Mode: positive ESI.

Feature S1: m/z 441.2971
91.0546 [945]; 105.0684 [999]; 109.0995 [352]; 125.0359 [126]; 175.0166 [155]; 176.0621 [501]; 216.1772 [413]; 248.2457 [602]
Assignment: Ion formula probably C26H42NaO4+. This scan alone may not settle the call. RT = 581 s

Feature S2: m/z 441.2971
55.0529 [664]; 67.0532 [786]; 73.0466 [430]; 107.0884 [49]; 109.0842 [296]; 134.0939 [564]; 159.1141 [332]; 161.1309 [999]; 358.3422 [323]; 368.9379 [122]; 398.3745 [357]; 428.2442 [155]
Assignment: Ion C26H42NaO4+, likely [M+Na]+ of C26H42O4; structure open. Class: Benzene and substituted derivatives. This scan alone may not settle the call. RT = 581 s.
Chance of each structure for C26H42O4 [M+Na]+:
- Diisononyl phthalate, CC(C)CCCCCCOC(=O)c1ccccc1C(=O)OCCCCCCC(C)C (35%)
- Bis(3,5,5-trimethylhexyl) phthalate, CC(CCOC(=O)c1ccccc1C(=O)OCCC(C)CC(C)(C)C)CC(C)(C)C (6%)
- bis(2-ethylheptyl) benzene-1,2-dicarboxylate, CCCCCC(CC)COC(=O)c1ccccc1C(=O)OCC(CC)CCCCC (3%)
- other (56%)

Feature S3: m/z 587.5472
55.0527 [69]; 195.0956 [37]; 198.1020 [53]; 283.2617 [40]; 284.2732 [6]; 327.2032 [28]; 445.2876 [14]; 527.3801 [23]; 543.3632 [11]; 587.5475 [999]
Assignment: Composition C36H72N2NaO2+; not identified further. This ion alone may not settle the call. RT = 581 s

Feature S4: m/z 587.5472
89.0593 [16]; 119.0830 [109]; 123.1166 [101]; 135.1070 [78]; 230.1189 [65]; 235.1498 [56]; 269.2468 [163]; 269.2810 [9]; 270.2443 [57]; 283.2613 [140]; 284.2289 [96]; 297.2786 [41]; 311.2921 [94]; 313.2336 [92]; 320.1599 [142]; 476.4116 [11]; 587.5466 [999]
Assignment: Composition C36H72N2NaO2+; not identified further. This ion alone may not settle the call. RT = 582 s

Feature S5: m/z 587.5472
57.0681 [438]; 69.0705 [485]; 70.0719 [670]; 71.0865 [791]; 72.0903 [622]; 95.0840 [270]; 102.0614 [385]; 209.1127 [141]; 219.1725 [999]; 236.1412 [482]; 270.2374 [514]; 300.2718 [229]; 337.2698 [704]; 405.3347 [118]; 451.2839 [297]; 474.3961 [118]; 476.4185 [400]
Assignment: Ion formula probably C36H72N2NaO2+. This ion alone may not settle the call. Some main peaks are unassigned, so the spectrum may be mixed. RT = 582 s

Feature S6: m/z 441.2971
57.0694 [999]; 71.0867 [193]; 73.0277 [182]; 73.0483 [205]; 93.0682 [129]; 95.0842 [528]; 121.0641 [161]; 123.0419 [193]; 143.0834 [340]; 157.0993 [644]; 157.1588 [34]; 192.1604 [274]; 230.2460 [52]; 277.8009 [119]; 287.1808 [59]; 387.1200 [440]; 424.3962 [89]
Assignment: Ion C26H42NaO4+, likely [M+Na]+ of C26H42O4; structure open. Class: Benzene and substituted derivatives. This scan alone may not settle the call. RT = 582 s.
Chance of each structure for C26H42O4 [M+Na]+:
- Diisononyl phthalate, CC(C)CCCCCCOC(=O)c1ccccc1C(=O)OCCCCCCC(C)C (30%)
- bis(2-ethylheptyl) benzene-1,2-dicarboxylate, CCCCCC(CC)COC(=O)c1ccccc1C(=O)OCC(CC)CCCCC (3%)
- bis(4,5-dimethylheptyl) benzene-1,2-dicarboxylate, CCC(C)C(C)CCCOC(=O)c1ccccc1C(=O)OCCCC(C)C(C)CC (3%)
- bis(2,5-dimethylheptyl) benzene-1,2-dicarboxylate, CCC(C)CCC(C)COC(=O)c1ccccc1C(=O)OCC(C)CCC(C)CC (3%)
- other (61%)

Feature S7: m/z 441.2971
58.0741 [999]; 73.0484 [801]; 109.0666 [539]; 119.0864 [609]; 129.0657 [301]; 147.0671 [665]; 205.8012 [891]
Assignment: Ion formula probably C26H42NaO4+. Some main peaks are unassigned, so the spectrum may be mixed. RT = 583 s

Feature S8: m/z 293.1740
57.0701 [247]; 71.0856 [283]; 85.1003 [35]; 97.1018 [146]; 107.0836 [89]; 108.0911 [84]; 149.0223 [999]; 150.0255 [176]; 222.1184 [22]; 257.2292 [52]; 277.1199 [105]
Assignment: Ion C17H25O4+, likely [M+H]+ of C17H24O4; structure open. Class: Benzene and substituted derivatives. This scan alone may not settle the call. RT = 583 s.
Chance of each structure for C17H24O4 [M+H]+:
- monoisononyl phthalate, CC(C)CCCCCCOC(=O)c1ccccc1C(=O)O (11%)
- 1-O-butyl 2-O-pentyl benzene-1,2-dicarboxylate, CCCCCOC(=O)c1ccccc1C(=O)OCCCC (6%)
- 2-nonoxycarbonylbenzoic acid, CCCCCCCCCOC(=O)c1ccccc1C(=O)O (3%)
- other (80%)

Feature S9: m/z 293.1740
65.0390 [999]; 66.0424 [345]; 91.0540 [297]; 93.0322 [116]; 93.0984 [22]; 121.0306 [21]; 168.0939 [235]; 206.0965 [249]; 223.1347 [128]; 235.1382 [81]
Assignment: Ion C17H25O4+, likely [M+H]+ of C17H24O4; structure open. This scan alone may not settle the call. RT = 583 s.
Chance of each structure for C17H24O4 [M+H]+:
- 2-nonoxycarbonylbenzoic acid, CCCCCCCCCOC(=O)c1ccccc1C(=O)O (21%)
- monoisononyl phthalate, CC(C)CCCCCCOC(=O)c1ccccc1C(=O)O (11%)
- 1-O-butyl 2-O-pentyl benzene-1,2-dicarboxylate, CCCCCOC(=O)c1ccccc1C(=O)OCCCC (6%)
- 2-(2-methyloctoxycarbonyl)benzoic acid, CCCCCCC(C)COC(=O)c1ccccc1C(=O)O (5%)
- other (57%)

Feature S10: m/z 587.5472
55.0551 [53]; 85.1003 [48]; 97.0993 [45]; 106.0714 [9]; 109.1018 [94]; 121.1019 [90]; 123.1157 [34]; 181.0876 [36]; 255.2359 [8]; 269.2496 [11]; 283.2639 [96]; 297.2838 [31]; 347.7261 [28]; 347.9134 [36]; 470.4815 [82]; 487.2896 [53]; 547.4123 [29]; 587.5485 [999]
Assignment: Ion formula probably C36H72N2NaO2+. This ion alone may not settle the call. RT = 583 s

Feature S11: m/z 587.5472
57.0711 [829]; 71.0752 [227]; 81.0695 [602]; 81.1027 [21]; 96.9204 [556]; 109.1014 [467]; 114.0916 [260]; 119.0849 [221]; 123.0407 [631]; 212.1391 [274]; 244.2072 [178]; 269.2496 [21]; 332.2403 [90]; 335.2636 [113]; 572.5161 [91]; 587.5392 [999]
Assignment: Fragments with one fitting formula: 119.0849 C9H11+, 114.0916 C6H12NO+, 109.1014 C8H13+, 81.0695 C6H9+. No formula scored well. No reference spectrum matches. RT = 583 s

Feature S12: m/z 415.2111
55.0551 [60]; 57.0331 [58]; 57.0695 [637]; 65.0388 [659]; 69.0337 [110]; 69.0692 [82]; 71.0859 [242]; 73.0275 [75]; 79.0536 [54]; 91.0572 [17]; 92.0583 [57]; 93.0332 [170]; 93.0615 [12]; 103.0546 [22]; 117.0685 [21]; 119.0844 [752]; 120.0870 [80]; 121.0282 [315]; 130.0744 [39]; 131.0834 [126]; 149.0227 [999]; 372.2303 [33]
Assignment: Composition C24H31O6+; not identified further. This scan alone may not settle the call. RT = 584 s.
Chance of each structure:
- Schizandrin, COc1cc2c(c(OC)c1OC)-c1c(cc(OC)c(OC)c1OC)CC(C)(O)C(C)C2 as [M+H-H2O]+ (12%)
- CCc1ccc(C2OC3COC(c4ccc(CC)cc4)OC3C(C(O)CO)O2)cc1 as [M+H]+ (3%)
- other (85%)

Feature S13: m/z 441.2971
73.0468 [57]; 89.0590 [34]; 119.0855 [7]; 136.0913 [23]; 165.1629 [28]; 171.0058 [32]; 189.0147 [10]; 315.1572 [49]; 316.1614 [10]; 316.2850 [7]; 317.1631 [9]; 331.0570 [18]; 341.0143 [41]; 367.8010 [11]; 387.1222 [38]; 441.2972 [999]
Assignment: Assigned ions: 315.1572 C17H24NaO4+, 189.0147 C8H6NaO4+, 165.1629 C12H21+, 119.0855 C9H11+. Ion formula probably C26H42NaO4+. RT = 585 s

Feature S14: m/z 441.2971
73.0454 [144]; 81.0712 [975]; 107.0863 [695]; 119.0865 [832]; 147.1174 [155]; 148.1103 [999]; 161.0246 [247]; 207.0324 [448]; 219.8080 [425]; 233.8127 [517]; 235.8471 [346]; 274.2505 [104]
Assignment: Ion formula probably C26H42NaO4+. RT = 585 s

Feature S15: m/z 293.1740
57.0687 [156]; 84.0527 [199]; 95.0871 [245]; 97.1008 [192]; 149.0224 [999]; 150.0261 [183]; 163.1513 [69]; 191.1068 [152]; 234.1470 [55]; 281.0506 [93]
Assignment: Assigned ions: 149.0224 C8H5O3+, 97.1008 C7H13+. Ion formula probably C17H25O4+. RT = 585 s.
Chance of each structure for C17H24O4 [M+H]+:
- monoisononyl phthalate, CC(C)CCCCCCOC(=O)c1ccccc1C(=O)O (16%)
- 2-(4-methyloctoxycarbonyl)benzoic acid, CCCCC(C)CCCOC(=O)c1ccccc1C(=O)O (4%)
- 2-nonan-4-yloxycarbonylbenzoic acid, CCCCCC(CCC)OC(=O)c1ccccc1C(=O)O (3%)
- other (77%)

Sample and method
Source: Tunicata
Instrument: 6545 Q-TOF LC/MS
Study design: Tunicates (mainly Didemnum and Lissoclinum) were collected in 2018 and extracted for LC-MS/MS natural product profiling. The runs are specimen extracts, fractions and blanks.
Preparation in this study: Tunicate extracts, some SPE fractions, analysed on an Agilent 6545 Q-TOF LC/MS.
Material: tunicate
Method: Agilent 6545 Q-TOF LC/MS
Title: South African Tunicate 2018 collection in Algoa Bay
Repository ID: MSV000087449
